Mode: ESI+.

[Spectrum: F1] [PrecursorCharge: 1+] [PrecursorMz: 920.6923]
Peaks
85.1019 100% <C6H13+>
87.0447 7% <C4H7O2+>
89.0604 31% <C4H9O2+>
99.1174 9% <C7H15+>
117.0915 26% <C6H13O2+>
133.0862 23% <C6H13O3+>
141.1641 7% <C10H21+>
177.1124 7% <C8H17O4+>
199.2059 18% <C13H27O+>
257.2478 25% <C16H33O2+>
Result: Best ion formula, uncertain: C46H98NO16+. tR 624 s.
Possible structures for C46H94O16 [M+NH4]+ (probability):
  CCCCCCCCCCOCC(C)OCC(C)OCC(C)OCC(C)OCC(C)OCC(C)OCCOCCOCCOCCOCCOCCOCCOCCOCCO (in silico) (0.16)
  something else (0.84)

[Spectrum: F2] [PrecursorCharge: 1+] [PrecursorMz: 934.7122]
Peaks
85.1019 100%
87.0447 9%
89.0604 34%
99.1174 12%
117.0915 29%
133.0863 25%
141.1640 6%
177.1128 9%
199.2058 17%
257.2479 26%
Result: Low-mass fragments fit 141.1640 C10H21+, 133.0863 C6H13O3+, 117.0915 C6H13O2+, 99.1174 C7H15+, 89.0604 C4H9O2+, 87.0447 C4H7O2+, 85.1019 C6H13+. Often a marker: 133.0863 (polyethylene glycol unit), 89.0604 (polyethylene glycol unit); isomers are possible. Formula: undetermined. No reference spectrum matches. tR 634 s.

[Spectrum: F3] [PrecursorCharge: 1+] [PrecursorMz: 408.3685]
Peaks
83.0862 4%
85.1019 100% <C6H13+>
89.0604 6%
99.1174 9% <C7H15+>
117.0914 25% <C6H13O2+>
141.1639 6% <C10H21+>
199.2059 13% <C13H27O+>
257.2477 20%
391.3419 15% <C22H47O5+ (loss of NH3)>
Result: [M+NH4]+ of C22H46O5; a weak lead is 2-[2-[2-(2-tetradecoxyethoxy)ethoxy]ethoxy]ethanol, CCCCCCCCCCCCCCOCCOCCOCCOCCO or something close to it. Likely class: Organooxygen compounds. tR 619 s.
Possible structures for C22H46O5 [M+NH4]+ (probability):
  CCCCCCCCCCOCC(C)OCC(C)OCC(C)OCC(C)O (0.25)
  2-[2-[2-(2-tetradecoxyethoxy)ethoxy]ethoxy]ethanol, CCCCCCCCCCCCCCOCCOCCOCCOCCO (0.14)
  1-[2-[2-[2-(2-butoxyethoxy)ethoxy]ethoxy]ethoxy]decane, CCCCCCCCCCOCCOCCOCCOCCOCCCC (0.10)
  something else (0.51)

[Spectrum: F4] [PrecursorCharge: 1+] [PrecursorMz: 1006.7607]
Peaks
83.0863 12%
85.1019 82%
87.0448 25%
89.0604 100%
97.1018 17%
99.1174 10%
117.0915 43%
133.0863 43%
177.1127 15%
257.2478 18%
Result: Low-mass fragments fit 133.0863 C6H13O3+, 117.0915 C6H13O2+, 99.1174 C7H15+, 97.1018 C7H13+, 89.0604 C4H9O2+, 87.0448 C4H7O2+, 85.1019 C6H13+, 83.0863 C6H11+. Often a marker: 133.0863 (polyethylene glycol unit), 89.0604 (polyethylene glycol unit); isomers are possible. Formula: undetermined. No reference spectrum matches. tR 650 s.

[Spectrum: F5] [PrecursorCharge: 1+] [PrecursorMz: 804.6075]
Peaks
85.1018 100% <C6H13+>
87.0447 9% <C4H7O2+>
89.0603 47% <C4H9O2+>
99.1174 9% <C7H15+>
117.0914 23% <C6H13O2+>
133.0861 36% <C6H13O3+>
141.1640 7% <C10H21+>
177.1124 11% <C8H17O4+>
199.2058 19% <C13H27O+>
257.2477 28% <C16H33O2+>
Result: C40H86NO14+; most likely C40H82O14 as [M+NH4]+. No structure assigned. Likely class: Organooxygen compounds. tR 605 s.
Possible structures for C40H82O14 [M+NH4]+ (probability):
  CCCCCCCCCCOCC(C)OCC(C)OCC(C)OCC(C)OCCOCCOCCOCCOCCOCCOCCOCCOCCO (in silico) (0.22)
  something else (0.78)

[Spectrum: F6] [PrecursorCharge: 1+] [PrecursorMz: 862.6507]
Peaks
85.1019 100% <C6H13+>
87.0447 10% <C4H7O2+>
89.0604 45% <C4H9O2+>
99.1174 10% <C7H15+>
117.0915 24% <C6H13O2+>
133.0862 31% <C6H13O3+>
141.1640 7% <C10H21+>
177.1125 9% <C8H17O4+>
199.2059 18% <C13H27O+>
257.2478 29% <C16H33O2+>
Result: C43H92NO15+; most likely C43H88O15 as [M+NH4]+. No structure assigned. tR 615 s.
Possible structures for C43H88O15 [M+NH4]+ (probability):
  CCCCCCCCCCOCC(C)OCC(C)OCC(C)OCC(C)OCC(C)OCCOCCOCCOCCOCCOCCOCCOCCOCCO (in silico) (0.22)
  something else (0.78)

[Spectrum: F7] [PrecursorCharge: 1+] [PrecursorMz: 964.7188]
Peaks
85.1019 100% <C6H13+>
87.0447 9% <C4H7O2+>
89.0604 35% <C4H9O2+>
99.1174 9% <C7H15+>
117.0915 26% <C6H13O2+>
133.0862 27% <C6H13O3+>
141.1641 6% <C10H21+>
177.1125 8% <C8H17O4+>
199.2060 16% <C13H27O+>
257.2478 26% <C16H33O2+>
Result: C48H102NO17+; most likely C48H98O17 as [M+NH4]+. No structure assigned. Likely class: Organooxygen compounds. tR 623 s.
Possible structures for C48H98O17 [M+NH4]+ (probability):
  CCCCCCCCCCOCC(C)OCC(C)OCC(C)OCC(C)OCC(C)OCC(C)OCCOCCOCCOCCOCCOCCOCCOCCOCCOCCO (in silico) (0.19)
  something else (0.81)

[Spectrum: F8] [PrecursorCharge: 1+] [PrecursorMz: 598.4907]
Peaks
85.1019 100% <C6H13+>
89.0604 21%
99.1174 10% <C7H15+>
103.0759 6% <C5H11O2+>
117.0915 27% <C6H13O2+>
133.0862 19%
141.1641 7% <C10H21+>
199.2060 20% <C13H27O+>
257.2478 35% <C16H33O2+>
598.4986 11%
Result: C31H68NO9+; most likely C31H64O9 as [M+NH4]+. No structure assigned. Likely class: Organooxygen compounds. tR 623 s.
Possible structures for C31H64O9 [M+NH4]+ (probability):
  CCCCCCCCCCOCC(C)OCC(C)OCC(C)OCC(C)OCC(C)OCCOCCOCCO (in silico) (0.22)
  something else (0.78)

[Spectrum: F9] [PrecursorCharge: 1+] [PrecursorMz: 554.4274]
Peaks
85.1018 19% <C6H13+>
87.0447 17% <C4H7O2+>
89.0604 45% <C4H9O2+>
97.1018 8% <C7H13+>
103.0395 100% <C4H7O3+>
103.0759 22% <C5H11O2+>
133.0862 19% <C6H13O3+>
147.0653 10% <C6H11O4+>
147.1019 8% <C7H15O3+>
166.0535 39%
Result: Likely CCCCCCCCCCCCCCOCCOCCOCCOCCOCCOCCOCC(=O)O or a close isomer (C28H56O9, [M+NH4]+). tR 617 s.
Possible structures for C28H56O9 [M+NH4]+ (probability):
  CCCCCCCCCCCCCCOCCOCCOCCOCCOCCOCCOCC(=O)O (0.70)
  something else (0.30)

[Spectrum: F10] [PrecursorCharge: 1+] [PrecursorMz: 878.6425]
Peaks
85.1019 54% <C6H13+>
87.0447 19% <C4H7O2+>
89.0603 100% <C4H9O2+>
99.1174 5% <C7H15+>
117.0914 15% <C6H13O2+>
131.0706 6% <C6H11O3+>
133.0862 63% <C6H13O3+>
177.1124 19% <C8H17O4+>
199.2059 5% <C13H27O+>
257.2476 8% <C16H33O2+>
Result: [M+NH4]+ of C43H88O16; a weak lead is CCCCCCCCCCCCCOCCOCCOCCOCCOCCOCCOCCOCCOCCOCCOCCOCCOCCOCCOCCO or something close to it. Likely class: Organooxygen compounds. tR 590 s.
Possible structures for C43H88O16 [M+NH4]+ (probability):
  CCCCCCCCCCCCCOCCOCCOCCOCCOCCOCCOCCOCCOCCOCCOCCOCCOCCOCCOCCO (0.15)
  something else (0.85)

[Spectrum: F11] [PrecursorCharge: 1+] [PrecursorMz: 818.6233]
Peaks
85.1019 100% <C6H13+>
87.0448 10% <C4H7O2+>
89.0604 47% <C4H9O2+>
99.1175 9% <C7H15+>
117.0915 27% <C6H13O2+>
133.0862 30% <C6H13O3+>
141.1640 8% <C10H21+>
177.1125 11% <C8H17O4+>
199.2060 17% <C13H27O+>
257.2478 30% <C16H33O2+>
Result: C41H88NO14+; most likely C41H84O14 as [M+NH4]+. No structure assigned. Likely class: Organooxygen compounds. tR 616 s.
Possible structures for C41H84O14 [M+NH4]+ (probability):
  CCCCCCCCCCOCC(C)OCC(C)OCC(C)OCC(C)OCC(C)OCCOCCOCCOCCOCCOCCOCCOCCO (in silico) (0.21)
  something else (0.79)

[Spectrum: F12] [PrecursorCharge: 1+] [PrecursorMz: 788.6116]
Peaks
85.1019 100% <C6H13+>
89.0604 34% <C4H9O2+>
99.1174 9% <C7H15+>
117.0914 27% <C6H13O2+>
133.0862 19% <C6H13O3+>
141.1640 7% <C10H21+>
177.1123 7% <C8H17O4+>
199.2059 18% <C13H27O+>
257.2477 31% <C16H33O2+>
283.1754 6% <C12H27O7+>
Result: C40H86NO13+; most likely C40H82O13 as [M+NH4]+. No structure assigned. tR 627 s.
Possible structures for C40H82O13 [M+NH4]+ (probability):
  CCCCCCCCCCOCC(C)OCC(C)OCC(C)OCC(C)OCC(C)OCC(C)OCCOCCOCCOCCOCCOCCO (in silico) (0.22)
  something else (0.78)

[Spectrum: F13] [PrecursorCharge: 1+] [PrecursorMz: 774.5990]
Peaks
85.1019 100% <C6H13+>
87.0447 9% <C4H7O2+>
89.0604 47% <C4H9O2+>
99.1174 10% <C7H15+>
117.0915 27% <C6H13O2+>
133.0862 33% <C6H13O3+>
141.1640 7% <C10H21+>
177.1125 9% <C8H17O4+>
199.2059 17% <C13H27O+>
257.2478 32% <C16H33O2+>
Result: C39H84NO13+; most likely C39H80O13 as [M+NH4]+. No structure assigned. tR 618 s.
Possible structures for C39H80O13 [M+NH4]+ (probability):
  CCCCCCCCCCOCC(C)OCC(C)OCC(C)OCC(C)OCC(C)OCCOCCOCCOCCOCCOCCOCCO (in silico) (0.22)
  something else (0.78)

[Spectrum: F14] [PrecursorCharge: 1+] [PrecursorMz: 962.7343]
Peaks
83.0862 10% <C6H11+>
85.1019 86% <C6H13+>
87.0447 23% <C4H7O2+>
89.0604 100% <C4H9O2+>
97.1018 14% <C7H13+>
117.0915 40% <C6H13O2+>
133.0862 38% <C6H13O3+>
177.1124 14% <C8H17O4+>
257.2477 17% <C16H33O2+>
962.7277 10% <precursor>
Result: C49H104NO16+; most likely C49H100O16 as [M+NH4]+. No structure assigned. tR 650 s.

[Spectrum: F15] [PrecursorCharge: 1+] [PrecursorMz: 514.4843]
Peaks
81.0706 12% <C6H9+>
83.0862 8% <C6H11+>
95.0861 15% <C7H11+>
109.1017 8% <C8H13+>
224.2374 20% <C15H30N+>
242.2480 28% <C15H32NO+>
254.2480 7% <C16H32NO+>
478.4623 27% <C31H60NO2+ (loss of 2 H2O)>
496.4728 100% <C31H62NO3+ (loss of H2O)>
514.4791 9% <precursor>
Result: A weak lead: Cer 31:0;O3, C31H63NO4, [M+H]+. tR 668 s.

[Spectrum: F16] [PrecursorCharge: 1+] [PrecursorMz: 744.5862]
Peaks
83.0862 7% <C6H11+>
85.1019 100% <C6H13+>
87.0447 7% <C4H7O2+>
89.0604 37% <C4H9O2+>
99.1174 10% <C7H15+>
117.0914 29% <C6H13O2+>
133.0862 23% <C6H13O3+>
141.1640 7% <C10H21+>
199.2059 17% <C13H27O+>
257.2477 32% <C16H33O2+>
Result: Best ion formula, uncertain: C38H82NO12+. tR 629 s.
Possible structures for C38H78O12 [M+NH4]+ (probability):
  CCCCCCCCCCOCC(C)OCC(C)OCC(C)OCC(C)OCC(C)OCC(C)OCCOCCOCCOCCOCCO (in silico) (0.18)
  something else (0.82)

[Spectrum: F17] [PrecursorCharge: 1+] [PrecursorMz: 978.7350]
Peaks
85.1019 100% <C6H13+>
87.0448 10% <C4H7O2+>
89.0604 31% <C4H9O2+>
99.1175 10% <C7H15+>
117.0915 28% <C6H13O2+>
133.0863 25% <C6H13O3+>
141.1641 6% <C10H21+>
177.1126 7% <C8H17O4+>
199.2058 17% <C13H27O+>
257.2477 28% <C16H33O2+>
Result: C49H104NO17+; most likely C49H100O17 as [M+NH4]+. No structure assigned. A better scan would help confirm this. tR 633 s.

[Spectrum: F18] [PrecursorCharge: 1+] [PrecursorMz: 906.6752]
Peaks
85.1019 100% <C6H13+>
87.0447 10% <C4H7O2+>
89.0604 44% <C4H9O2+>
99.1174 8% <C7H15+>
117.0914 24% <C6H13O2+>
133.0862 33% <C6H13O3+>
141.1640 6% <C10H21+>
177.1124 10% <C8H17O4+>
199.2059 15% <C13H27O+>
257.2477 28% <C16H33O2+>
Result: C45H96NO16+; most likely C45H92O16 as [M+NH4]+. No structure assigned. Likely class: Organooxygen compounds. A better scan would help confirm this. tR 613 s.
Possible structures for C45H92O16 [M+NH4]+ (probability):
  CCCCCCCCCCOCC(C)OCC(C)OCC(C)OCC(C)OCC(C)OCCOCCOCCOCCOCCOCCOCCOCCOCCOCCO (in silico) (0.17)
  something else (0.83)

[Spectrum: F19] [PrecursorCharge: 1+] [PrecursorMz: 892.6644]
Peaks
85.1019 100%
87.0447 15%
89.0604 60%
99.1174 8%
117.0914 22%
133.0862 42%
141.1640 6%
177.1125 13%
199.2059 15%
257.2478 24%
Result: Low-mass fragments fit 141.1640 C10H21+, 133.0862 C6H13O3+, 117.0914 C6H13O2+, 99.1174 C7H15+, 89.0604 C4H9O2+, 87.0447 C4H7O2+, 85.1019 C6H13+. Often a marker: 133.0862 (polyethylene glycol unit), 89.0604 (polyethylene glycol unit); isomers are possible. Formula: undetermined. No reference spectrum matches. tR 603 s.

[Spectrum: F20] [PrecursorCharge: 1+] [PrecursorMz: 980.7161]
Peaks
85.1019 100% <C6H13+>
87.0448 18% <C4H7O2+>
89.0604 69% <C4H9O2+>
99.1175 9% <C7H15+>
117.0914 20% <C6H13O2+>
131.0707 7% <C6H11O3+>
133.0862 49% <C6H13O3+>
177.1126 16% <C8H17O4+>
199.2059 13% <C13H27O+>
257.2476 24% <C16H33O2+>
Result: C48H102NO18+; most likely C48H98O18 as [M+NH4]+. No structure assigned. Likely class: Organooxygen compounds. tR 601 s.
Possible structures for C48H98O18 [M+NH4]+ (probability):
  CCCCCCCCCCOCC(C)OCC(C)OCC(C)OCC(C)OCCOCCOCCOCCOCCOCCOCCOCCOCCOCCOCCOCCOCCO (in silico) (0.12)
  something else (0.88)

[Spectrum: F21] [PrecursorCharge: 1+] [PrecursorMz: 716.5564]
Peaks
85.1019 100% <C6H13+>
89.0603 46% <C4H9O2+>
99.1174 10% <C7H15+>
117.0914 24% <C6H13O2+>
133.0862 36% <C6H13O3+>
177.1125 12% <C8H17O4+>
199.2059 21% <C13H27O+>
257.2477 34% <C16H33O2+>
306.2794 80% <C20H36NO+>
327.2018 9% <C14H31O8+>
Result: Best ion formula, uncertain: C36H78NO12+. tR 608 s.

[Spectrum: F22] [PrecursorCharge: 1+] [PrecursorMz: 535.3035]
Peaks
85.1019 13% <C6H13+>
89.0426 5%
89.0604 16% <C4H9O2+>
117.0914 4% <C6H13O2+>
133.0862 11% <C6H13O3+>
177.1125 4% <C8H17O4+>
195.0033 7% <C3H9NaO6P+>
341.3053 4% <C21H41O3+>
517.4030 4%
535.2997 100% <precursor>
Result: A weak lead: LPG 18:0, C24H49O9P, [M+Na]+. A better scan would help confirm this. tR 619 s.

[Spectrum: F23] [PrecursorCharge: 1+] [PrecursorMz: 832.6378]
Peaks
85.1019 100% <C6H13+>
87.0447 7% <C4H7O2+>
89.0604 34% <C4H9O2+>
99.1174 9% <C7H15+>
117.0914 27% <C6H13O2+>
133.0862 22% <C6H13O3+>
141.1641 7% <C10H21+>
177.1124 6% <C8H17O4+>
199.2059 17% <C13H27O+>
257.2478 30% <C16H33O2+>
Result: C42H90NO14+; most likely C42H86O14 as [M+NH4]+. No structure assigned. A better scan would help confirm this. tR 626 s.
Possible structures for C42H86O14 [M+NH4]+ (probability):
  CCCCCCCCCCCCCCCCOCCOCCOCCOCCOCCOCCOCCOCCOCCOCCOCCOCCOCCO (0.24)
  something else (0.76)

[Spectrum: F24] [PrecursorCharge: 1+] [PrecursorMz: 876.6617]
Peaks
85.1019 100% <C6H13+>
87.0447 6% <C4H7O2+>
89.0603 30% <C4H9O2+>
99.1174 10% <C7H15+>
117.0914 27% <C6H13O2+>
133.0862 20% <C6H13O3+>
141.1640 6% <C10H21+>
177.1123 7% <C8H17O4+>
199.2058 16% <C13H27O+>
257.2477 28% <C16H33O2+>
Result: C44H94NO15+; most likely C44H90O15 as [M+NH4]+. No structure assigned. tR 625 s.
Possible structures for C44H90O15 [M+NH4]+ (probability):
  CCCCCCCCCCOCC(C)OCC(C)OCC(C)OCC(C)OCC(C)OCC(C)OCCOCCOCCOCCOCCOCCOCCOCCO (in silico) (0.19)
  something else (0.81)

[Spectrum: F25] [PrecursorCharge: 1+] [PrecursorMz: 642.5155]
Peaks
83.0862 8% <C6H11+>
85.1019 100% <C6H13+>
89.0604 46% <C4H9O2+>
99.1174 10% <C7H15+>
117.0914 27% <C6H13O2+>
133.0862 20% <C6H13O3+>
141.1640 8% <C10H21+>
177.1125 11% <C8H17O4+>
199.2059 18% <C13H27O+>
257.2477 36% <C16H33O2+>
Result: C33H72NO10+; most likely C33H68O10 as [M+NH4]+. No structure assigned. Likely class: Organooxygen compounds. tR 622 s.
Possible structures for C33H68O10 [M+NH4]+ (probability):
  CCCCCCCCCCOCC(C)OCC(C)OCC(C)OCC(C)OCC(C)OCCOCCOCCOCCO (in silico) (0.19)
  something else (0.81)

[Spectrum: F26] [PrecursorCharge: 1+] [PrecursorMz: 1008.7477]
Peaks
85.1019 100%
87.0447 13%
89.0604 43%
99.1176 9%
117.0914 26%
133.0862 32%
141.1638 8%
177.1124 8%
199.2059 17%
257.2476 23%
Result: Low-mass fragments fit 141.1638 C10H21+, 133.0862 C6H13O3+, 117.0914 C6H13O2+, 99.1176 C7H15+, 89.0604 C4H9O2+, 87.0447 C4H7O2+, 85.1019 C6H13+. Often a marker: 133.0862 (polyethylene glycol unit), 89.0604 (polyethylene glycol unit); isomers are possible. Formula: undetermined. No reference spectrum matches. tR 622 s.

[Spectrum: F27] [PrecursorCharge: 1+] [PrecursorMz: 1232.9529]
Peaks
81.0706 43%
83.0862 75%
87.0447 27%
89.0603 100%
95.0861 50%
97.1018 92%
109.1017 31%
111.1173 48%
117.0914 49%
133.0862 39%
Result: Low-mass fragments fit 133.0862 C6H13O3+, 117.0914 C6H13O2+, 111.1173 C8H15+, 109.1017 C8H13+, 97.1018 C7H13+, 95.0861 C7H11+, 89.0603 C4H9O2+, 87.0447 C4H7O2+, 83.0862 C6H11+, 81.0706 C6H9+. Often a marker: 133.0862 (polyethylene glycol unit), 89.0603 (polyethylene glycol unit); isomers are possible. Formula: undetermined. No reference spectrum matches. tR 761 s.

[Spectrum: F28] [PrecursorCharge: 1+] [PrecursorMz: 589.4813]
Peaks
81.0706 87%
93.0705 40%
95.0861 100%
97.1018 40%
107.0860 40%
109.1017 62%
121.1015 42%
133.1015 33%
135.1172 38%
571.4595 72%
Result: Low-mass fragments fit 135.1172 C10H15+, 133.1015 C10H13+, 121.1015 C9H13+, 109.1017 C8H13+, 107.0860 C8H11+, 97.1018 C7H13+, 95.0861 C7H11+, 93.0705 C7H9+, 81.0706 C6H9+. Formula: undetermined. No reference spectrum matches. tR 670 s.

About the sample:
Sample origin: Mus musculus
Acquired on: Q Exactive
Preparation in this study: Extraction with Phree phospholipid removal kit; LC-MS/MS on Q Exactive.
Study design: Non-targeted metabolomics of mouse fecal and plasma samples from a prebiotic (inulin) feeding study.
Extract: Phree phospholipid removal kit
Material: feces
Treatment: inulin prebiotic
Title: Plasma and Fecal Samples
